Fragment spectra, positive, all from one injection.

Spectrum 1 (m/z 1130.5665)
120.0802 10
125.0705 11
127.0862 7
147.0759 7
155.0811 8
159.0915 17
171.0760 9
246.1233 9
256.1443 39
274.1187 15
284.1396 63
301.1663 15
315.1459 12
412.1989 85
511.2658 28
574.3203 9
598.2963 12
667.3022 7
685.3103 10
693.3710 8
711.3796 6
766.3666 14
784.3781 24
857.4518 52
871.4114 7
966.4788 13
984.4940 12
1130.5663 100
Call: Fragments with one fitting formula: 171.0760 C7H11N2O3+, 159.0915 C10H11N2+, 147.0759 C5H11N2O3+, 120.0802 C8H10N+. No confident formula. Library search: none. It comes off at 5.9 min.

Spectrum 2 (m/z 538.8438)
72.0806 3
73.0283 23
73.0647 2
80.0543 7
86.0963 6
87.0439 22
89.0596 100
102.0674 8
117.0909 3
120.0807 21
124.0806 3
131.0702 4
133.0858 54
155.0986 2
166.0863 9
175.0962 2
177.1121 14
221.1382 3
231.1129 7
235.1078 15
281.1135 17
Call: Fragments with one fitting formula: 133.0858 C6H13O3+, 120.0807 C8H10N+, 89.0596 C4H9O2+, 87.0439 C4H7O2+, 86.0963 C5H12N+, 73.0283 C3H5O2+. No confident formula. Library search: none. It comes off at 5.9 min.

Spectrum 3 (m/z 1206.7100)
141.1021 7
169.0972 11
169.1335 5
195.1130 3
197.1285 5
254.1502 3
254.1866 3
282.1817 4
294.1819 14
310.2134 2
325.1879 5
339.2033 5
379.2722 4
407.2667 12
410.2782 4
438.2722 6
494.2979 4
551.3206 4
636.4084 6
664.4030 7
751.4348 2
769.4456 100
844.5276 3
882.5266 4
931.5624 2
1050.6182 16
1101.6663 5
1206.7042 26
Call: Fragments with one fitting formula: 169.1335 C9H17N2O+, 169.0972 C8H13N2O2+, 141.1021 C7H13N2O+. No confident formula. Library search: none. It comes off at 5.8 min.

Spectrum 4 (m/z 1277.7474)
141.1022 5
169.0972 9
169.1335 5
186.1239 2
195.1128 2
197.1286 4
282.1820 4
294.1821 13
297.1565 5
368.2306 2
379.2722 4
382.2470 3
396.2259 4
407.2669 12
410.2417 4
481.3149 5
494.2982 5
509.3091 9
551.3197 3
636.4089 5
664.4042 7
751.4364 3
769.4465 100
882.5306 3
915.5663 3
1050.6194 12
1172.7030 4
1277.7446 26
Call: Fragments with one fitting formula: 169.0972 C8H13N2O2+, 141.1022 C7H13N2O+. No confident formula. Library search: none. It comes off at 5.8 min.

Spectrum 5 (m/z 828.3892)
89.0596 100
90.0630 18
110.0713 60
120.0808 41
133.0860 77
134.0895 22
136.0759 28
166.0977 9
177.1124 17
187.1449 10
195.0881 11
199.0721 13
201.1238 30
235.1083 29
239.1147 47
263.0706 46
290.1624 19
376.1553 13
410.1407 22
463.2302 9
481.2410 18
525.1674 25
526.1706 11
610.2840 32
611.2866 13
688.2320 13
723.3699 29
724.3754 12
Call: Fragments with one fitting formula: 166.0977 C8H12N3O+, 136.0759 C8H10NO+, 133.0860 C6H13O3+, 120.0808 C8H10N+, 110.0713 C5H8N3+, 89.0596 C4H9O2+. No confident formula. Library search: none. It comes off at 5.8 min.

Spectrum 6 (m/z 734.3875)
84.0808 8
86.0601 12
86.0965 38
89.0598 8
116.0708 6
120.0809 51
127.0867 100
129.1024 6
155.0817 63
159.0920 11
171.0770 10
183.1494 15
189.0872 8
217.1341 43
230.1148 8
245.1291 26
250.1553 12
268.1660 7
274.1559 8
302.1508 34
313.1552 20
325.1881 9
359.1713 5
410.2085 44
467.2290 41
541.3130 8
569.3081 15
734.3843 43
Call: Fragments with one fitting formula: 171.0770 C7H11N2O3+, 159.0920 C10H11N2+, 129.1024 C6H13N2O+, 120.0809 C8H10N+, 116.0708 C5H10NO2+, 89.0598 C4H9O2+, 86.0965 C5H12N+, 86.0601 C4H8NO+, 84.0808 C5H10N+. No confident formula. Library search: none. It comes off at 5.8 min.

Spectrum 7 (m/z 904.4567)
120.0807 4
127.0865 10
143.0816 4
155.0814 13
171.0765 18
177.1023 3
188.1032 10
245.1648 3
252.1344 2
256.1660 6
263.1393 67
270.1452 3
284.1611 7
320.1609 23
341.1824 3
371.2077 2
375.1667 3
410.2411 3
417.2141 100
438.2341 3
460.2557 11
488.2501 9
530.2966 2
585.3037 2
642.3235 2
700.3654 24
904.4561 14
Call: Fragments with one fitting formula: 171.0765 C7H11N2O3+. No confident formula. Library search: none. It comes off at 5.9 min.

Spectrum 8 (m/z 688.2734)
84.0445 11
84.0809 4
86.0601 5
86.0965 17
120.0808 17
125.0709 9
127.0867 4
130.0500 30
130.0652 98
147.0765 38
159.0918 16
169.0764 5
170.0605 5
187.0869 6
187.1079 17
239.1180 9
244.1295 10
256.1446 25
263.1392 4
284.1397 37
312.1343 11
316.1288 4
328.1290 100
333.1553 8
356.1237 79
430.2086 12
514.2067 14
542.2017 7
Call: Fragments with one fitting formula: 159.0918 C10H11N2+, 147.0765 C5H11N2O3+, 130.0652 C9H8N+, 130.0500 C5H8NO3+, 125.0709 C6H9N2O+, 120.0808 C8H10N+, 86.0965 C5H12N+, 86.0601 C4H8NO+, 84.0445 C4H6NO+. No confident formula. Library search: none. It comes off at 5.7 min.

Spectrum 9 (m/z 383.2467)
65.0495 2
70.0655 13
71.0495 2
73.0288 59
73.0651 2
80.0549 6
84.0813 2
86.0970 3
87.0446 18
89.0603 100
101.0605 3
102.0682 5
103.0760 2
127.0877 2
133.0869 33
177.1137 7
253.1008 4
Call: Fragments with one fitting formula: 89.0603 C4H9O2+, 87.0446 C4H7O2+, 73.0288 C3H5O2+, 70.0655 C4H8N+. No confident formula. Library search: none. It comes off at 5.7 min.

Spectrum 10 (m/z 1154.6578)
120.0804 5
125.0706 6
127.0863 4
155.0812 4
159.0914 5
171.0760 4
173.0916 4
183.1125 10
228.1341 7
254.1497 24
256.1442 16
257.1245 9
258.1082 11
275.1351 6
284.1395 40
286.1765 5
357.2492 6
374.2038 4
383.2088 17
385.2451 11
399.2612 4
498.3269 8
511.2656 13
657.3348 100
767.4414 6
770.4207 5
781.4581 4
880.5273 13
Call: Fragments with one fitting formula: 159.0914 C10H11N2+, 120.0804 C8H10N+. No confident formula. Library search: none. It comes off at 5.7 min.

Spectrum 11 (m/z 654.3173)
84.0444 10 C4H6NO+
84.0807 19 C5H10N+
86.0963 46 C5H12N+
116.0704 12 C5H10NO2+
120.0808 100 C8H10N+
127.0865 11
148.0424 13
176.0378 49
181.0611 19 C8H9N2O3+
207.1130 17 C11H15N2O2+
217.0638 9
225.1238 13 C11H17N2O3+
227.0495 9
229.1178 11 C10H17N2O4+
233.1659 12 C14H21N2O+
235.0751 22 C16H11O2+
245.0594 86 C17H9O2+
263.0700 88 C17H11O3+
300.1347 10 C16H18N3O3+
346.1222 18 C25H16NO+
353.2190 10 C17H29N4O4+
364.1326 64
374.1182 16 C14H20N3O9+
382.1440 25
392.1286 71
410.1393 54
489.2357 8 C24H33N4O7+
523.2219 9 C32H31N2O5+
Call: Best ion formula, uncertain: C33H44N5O9+. A better scan would help confirm this. It comes off at 5.8 min.

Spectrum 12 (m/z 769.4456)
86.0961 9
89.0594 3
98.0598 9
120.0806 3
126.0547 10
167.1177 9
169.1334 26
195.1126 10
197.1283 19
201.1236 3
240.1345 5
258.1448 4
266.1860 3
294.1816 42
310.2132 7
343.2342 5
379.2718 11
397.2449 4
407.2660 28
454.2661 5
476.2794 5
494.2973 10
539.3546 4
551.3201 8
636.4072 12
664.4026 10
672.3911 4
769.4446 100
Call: Fragments with one fitting formula: 120.0806 C8H10N+, 89.0594 C4H9O2+, 86.0961 C5H12N+. No confident formula. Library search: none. It comes off at 5.8 min.

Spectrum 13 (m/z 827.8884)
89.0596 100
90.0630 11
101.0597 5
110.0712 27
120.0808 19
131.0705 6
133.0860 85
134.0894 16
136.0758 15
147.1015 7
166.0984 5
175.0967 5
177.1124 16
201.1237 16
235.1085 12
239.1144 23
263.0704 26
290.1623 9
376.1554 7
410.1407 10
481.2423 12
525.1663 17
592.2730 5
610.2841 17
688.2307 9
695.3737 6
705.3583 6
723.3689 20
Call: Fragments with one fitting formula: 147.1015 C7H15O3+, 136.0758 C8H10NO+, 133.0860 C6H13O3+, 131.0705 C6H11O3+, 120.0808 C8H10N+, 110.0712 C5H8N3+, 101.0597 C5H9O2+, 89.0596 C4H9O2+. No confident formula. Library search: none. It comes off at 5.8 min.

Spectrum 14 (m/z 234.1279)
57.0699 1 C4H9+
66.9516 1
67.9816 1
70.0650 3 C4H8N+
84.0804 1 C5H10N+
91.0539 22 C7H7+
105.0697 3 C8H9+
119.0489 2
130.0647 1 C9H8N+
136.0755 11
156.0818 1 C11H10N+
157.0887 3 C11H11N+•
206.1276 1
234.1280 100 precursor
Call: Ion C17H16N+, likely [M+H]+ of C17H15N; structure open. It comes off at 5.7 min.

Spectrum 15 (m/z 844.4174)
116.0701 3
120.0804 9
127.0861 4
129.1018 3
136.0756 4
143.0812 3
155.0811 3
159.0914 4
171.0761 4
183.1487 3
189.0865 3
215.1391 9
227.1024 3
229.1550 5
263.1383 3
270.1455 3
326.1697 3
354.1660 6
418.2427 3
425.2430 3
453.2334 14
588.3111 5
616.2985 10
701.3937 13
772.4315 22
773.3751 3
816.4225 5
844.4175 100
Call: Losses from the precursor: CO to 816.4225. Fragments with one fitting formula: 171.0761 C7H11N2O3+, 159.0914 C10H11N2+, 143.0812 C6H11N2O2+, 136.0756 C8H10NO+, 120.0804 C8H10N+, 116.0701 C5H10NO2+. No confident formula. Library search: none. It comes off at 5.7 min.

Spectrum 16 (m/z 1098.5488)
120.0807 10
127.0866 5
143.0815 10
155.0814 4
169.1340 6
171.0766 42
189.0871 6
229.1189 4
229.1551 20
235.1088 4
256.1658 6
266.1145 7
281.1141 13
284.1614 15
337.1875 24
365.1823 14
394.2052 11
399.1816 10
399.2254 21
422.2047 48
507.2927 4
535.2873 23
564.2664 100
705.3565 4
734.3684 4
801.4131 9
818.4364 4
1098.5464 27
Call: Fragments with one fitting formula: 171.0766 C7H11N2O3+, 169.1340 C9H17N2O+, 143.0815 C6H11N2O2+, 120.0807 C8H10N+. No confident formula. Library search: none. It comes off at 5.8 min.

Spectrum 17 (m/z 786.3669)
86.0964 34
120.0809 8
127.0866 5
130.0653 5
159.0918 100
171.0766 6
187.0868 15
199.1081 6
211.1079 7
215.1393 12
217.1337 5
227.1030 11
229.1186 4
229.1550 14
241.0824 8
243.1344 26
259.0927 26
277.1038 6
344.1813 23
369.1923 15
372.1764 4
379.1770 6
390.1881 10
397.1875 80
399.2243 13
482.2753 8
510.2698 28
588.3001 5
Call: Fragments with one fitting formula: 171.0766 C7H11N2O3+, 159.0918 C10H11N2+, 130.0653 C9H8N+, 120.0809 C8H10N+, 86.0964 C5H12N+. No confident formula. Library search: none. It comes off at 5.7 min.

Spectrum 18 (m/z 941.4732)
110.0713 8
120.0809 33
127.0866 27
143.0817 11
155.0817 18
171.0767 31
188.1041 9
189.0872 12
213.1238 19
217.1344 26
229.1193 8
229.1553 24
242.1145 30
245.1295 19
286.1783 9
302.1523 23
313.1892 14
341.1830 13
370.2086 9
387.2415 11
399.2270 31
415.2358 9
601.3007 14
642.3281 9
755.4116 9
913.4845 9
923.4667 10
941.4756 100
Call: Fragments with one fitting formula: 171.0767 C7H11N2O3+, 143.0817 C6H11N2O2+, 120.0809 C8H10N+, 110.0713 C5H8N3+. No confident formula. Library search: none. It comes off at 5.7 min.

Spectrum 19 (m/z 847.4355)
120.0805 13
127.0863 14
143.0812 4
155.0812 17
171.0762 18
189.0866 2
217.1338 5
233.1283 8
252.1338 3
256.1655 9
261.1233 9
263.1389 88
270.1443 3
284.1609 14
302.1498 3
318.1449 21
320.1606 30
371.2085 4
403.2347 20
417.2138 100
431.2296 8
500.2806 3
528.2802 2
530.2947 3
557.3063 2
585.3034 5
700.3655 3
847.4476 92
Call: Fragments with one fitting formula: 171.0762 C7H11N2O3+, 120.0805 C8H10N+. No confident formula. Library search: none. It comes off at 5.8 min.

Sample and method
Sample origin: Burkholderia
Acquired on: Orbitrap ID-X
Extract: XAD resin
Method: Orbitrap ID-X LC-MS/MS
Medium: 2S4G
Study: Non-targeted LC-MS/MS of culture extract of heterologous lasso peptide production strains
